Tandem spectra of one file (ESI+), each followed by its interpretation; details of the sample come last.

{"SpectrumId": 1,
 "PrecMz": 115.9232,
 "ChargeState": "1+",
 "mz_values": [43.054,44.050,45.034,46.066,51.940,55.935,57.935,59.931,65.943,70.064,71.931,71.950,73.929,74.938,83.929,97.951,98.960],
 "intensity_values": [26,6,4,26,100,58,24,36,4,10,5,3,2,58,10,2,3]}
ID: Likely inorganic or metal-containing ion. Elutes at 985 s.

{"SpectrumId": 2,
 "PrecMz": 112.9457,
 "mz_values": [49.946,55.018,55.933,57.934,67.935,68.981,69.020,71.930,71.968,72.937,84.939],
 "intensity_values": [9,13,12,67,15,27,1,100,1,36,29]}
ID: Likely inorganic or metal-containing ion. Elutes at 985 s.

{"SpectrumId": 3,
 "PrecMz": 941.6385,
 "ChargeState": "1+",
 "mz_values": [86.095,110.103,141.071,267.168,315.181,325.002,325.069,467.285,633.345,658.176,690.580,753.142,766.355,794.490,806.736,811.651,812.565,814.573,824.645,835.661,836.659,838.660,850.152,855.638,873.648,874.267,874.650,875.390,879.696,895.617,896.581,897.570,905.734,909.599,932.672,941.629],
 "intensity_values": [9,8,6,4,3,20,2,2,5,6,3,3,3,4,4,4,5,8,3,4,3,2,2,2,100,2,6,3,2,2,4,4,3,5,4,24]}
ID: By mass alone: 141.071 C11H9+, 86.095 C5H12N+. Elutes at 990 s.

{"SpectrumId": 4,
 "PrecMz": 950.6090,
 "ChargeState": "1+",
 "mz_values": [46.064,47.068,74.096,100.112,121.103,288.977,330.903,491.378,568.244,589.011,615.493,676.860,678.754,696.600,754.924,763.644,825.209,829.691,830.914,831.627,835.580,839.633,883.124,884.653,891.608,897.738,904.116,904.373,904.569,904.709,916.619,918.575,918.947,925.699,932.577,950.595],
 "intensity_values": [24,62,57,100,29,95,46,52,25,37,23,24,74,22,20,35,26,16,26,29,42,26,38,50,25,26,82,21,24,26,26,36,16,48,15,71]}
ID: Precursor loses H2S to 916.619, C2H6O to 904.569. By mass alone: 100.112 C6H14N+, 74.096 C4H12N+, 46.064 C2H8N+. Elutes at 992 s.

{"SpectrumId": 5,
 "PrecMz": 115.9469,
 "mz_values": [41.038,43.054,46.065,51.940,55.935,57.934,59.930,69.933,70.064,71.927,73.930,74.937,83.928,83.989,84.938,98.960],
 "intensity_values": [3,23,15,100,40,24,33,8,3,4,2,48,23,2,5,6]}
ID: Likely inorganic or metal-containing ion. Elutes at 995 s.

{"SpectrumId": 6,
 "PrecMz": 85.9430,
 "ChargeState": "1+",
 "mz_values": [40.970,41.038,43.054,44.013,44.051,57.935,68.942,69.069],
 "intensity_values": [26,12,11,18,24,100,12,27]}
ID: No confident match or formula. Elutes at 998 s.

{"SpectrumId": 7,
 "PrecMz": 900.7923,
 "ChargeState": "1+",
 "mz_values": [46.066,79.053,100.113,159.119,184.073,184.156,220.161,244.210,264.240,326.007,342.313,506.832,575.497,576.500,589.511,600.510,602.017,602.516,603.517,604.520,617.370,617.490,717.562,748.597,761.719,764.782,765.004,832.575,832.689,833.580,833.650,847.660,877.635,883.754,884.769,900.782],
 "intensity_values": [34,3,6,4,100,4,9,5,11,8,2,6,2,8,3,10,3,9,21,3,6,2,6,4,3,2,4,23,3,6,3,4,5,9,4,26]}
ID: By mass alone: 100.113 C6H14N+, 46.066 C2H8N+. Elutes at 1004 s.

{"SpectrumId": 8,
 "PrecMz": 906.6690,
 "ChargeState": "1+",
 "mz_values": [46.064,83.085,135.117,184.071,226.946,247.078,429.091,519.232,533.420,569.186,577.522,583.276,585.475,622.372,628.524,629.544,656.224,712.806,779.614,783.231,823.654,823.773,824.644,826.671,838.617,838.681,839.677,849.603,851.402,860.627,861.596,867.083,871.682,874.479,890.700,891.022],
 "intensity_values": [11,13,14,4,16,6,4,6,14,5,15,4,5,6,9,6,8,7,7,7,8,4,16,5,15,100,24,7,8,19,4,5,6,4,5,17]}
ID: Precursor loses C2H6O to 860.627. By mass alone: 135.117 C10H15+, 83.085 C6H11+, 46.064 C2H8N+. Elutes at 1010 s.

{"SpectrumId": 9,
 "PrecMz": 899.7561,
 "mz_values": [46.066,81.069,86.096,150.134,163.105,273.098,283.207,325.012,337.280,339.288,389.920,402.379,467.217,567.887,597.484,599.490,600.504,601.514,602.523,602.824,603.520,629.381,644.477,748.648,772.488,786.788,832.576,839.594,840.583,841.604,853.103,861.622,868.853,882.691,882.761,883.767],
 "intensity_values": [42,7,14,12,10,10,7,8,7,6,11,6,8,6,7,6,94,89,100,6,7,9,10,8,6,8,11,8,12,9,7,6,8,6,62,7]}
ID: By mass alone: 86.096 C5H12N+, 81.069 C6H9+, 46.066 C2H8N+. Elutes at 1023 s.

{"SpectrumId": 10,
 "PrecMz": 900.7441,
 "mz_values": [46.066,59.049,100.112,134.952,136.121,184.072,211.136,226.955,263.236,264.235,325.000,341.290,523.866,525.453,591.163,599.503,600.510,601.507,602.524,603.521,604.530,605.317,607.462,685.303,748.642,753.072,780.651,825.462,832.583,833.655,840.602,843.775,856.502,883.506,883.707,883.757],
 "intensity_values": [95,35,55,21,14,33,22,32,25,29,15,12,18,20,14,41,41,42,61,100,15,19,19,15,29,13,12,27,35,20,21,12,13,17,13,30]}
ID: By mass alone: 100.112 C6H14N+, 59.049 C3H7O+, 46.066 C2H8N+. Elutes at 1025 s.

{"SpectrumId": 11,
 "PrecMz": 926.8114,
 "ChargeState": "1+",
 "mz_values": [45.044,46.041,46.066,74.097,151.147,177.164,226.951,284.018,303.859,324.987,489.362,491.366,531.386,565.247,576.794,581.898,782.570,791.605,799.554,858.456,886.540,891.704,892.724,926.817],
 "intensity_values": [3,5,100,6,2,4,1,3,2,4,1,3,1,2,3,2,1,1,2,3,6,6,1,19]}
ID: By mass alone: 74.097 C4H12N+, 46.066 C2H8N+. Elutes at 1025 s.

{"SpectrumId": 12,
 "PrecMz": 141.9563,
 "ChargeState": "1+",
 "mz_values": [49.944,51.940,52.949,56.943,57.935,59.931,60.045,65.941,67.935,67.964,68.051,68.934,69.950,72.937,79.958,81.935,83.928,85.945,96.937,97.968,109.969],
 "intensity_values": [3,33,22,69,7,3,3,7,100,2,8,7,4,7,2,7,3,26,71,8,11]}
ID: Likely inorganic or metal-containing ion. Elutes at 1026 s.

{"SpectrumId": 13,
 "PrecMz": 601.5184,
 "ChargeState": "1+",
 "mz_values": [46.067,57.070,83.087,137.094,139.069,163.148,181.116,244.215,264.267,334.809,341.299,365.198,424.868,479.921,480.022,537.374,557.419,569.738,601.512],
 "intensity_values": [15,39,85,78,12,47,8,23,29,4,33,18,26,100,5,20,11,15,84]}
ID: By mass alone: 163.148 C12H19+, 57.070 C4H9+. Elutes at 1027 s.

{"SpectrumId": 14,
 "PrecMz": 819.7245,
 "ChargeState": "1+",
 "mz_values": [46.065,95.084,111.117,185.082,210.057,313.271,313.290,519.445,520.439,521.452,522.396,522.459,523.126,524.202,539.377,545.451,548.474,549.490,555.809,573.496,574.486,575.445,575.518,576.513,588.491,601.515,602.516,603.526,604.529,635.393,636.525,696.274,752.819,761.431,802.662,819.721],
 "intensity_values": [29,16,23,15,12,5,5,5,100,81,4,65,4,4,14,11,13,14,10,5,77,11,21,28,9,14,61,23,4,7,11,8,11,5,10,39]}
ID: By mass alone: 111.117 C8H15+, 46.065 C2H8N+. Elutes at 1027 s.

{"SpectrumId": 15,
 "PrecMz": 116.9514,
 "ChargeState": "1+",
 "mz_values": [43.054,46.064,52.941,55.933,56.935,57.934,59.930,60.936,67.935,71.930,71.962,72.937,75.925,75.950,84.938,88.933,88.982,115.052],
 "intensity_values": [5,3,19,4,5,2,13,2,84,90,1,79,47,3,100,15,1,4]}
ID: Likely inorganic or metal-containing ion. Elutes at 1035 s.

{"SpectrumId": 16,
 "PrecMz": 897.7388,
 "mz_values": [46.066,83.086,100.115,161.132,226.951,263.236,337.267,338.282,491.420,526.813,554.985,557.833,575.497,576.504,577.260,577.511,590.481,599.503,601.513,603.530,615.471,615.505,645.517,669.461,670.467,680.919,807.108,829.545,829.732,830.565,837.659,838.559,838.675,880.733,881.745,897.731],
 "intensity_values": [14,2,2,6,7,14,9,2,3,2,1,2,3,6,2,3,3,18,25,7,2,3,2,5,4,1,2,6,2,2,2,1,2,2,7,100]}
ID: By mass alone: 161.132 C12H17+, 83.086 C6H11+, 46.066 C2H8N+. Elutes at 1035 s.

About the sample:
Organism: Homo sapiens
Acquired on: 6545 Q-TOF LC/MS
Study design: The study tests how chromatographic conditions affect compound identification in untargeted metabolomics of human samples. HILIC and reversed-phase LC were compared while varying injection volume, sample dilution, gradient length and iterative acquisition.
This injection: dose: 5 uL injection; method: reversed-phase LC
Data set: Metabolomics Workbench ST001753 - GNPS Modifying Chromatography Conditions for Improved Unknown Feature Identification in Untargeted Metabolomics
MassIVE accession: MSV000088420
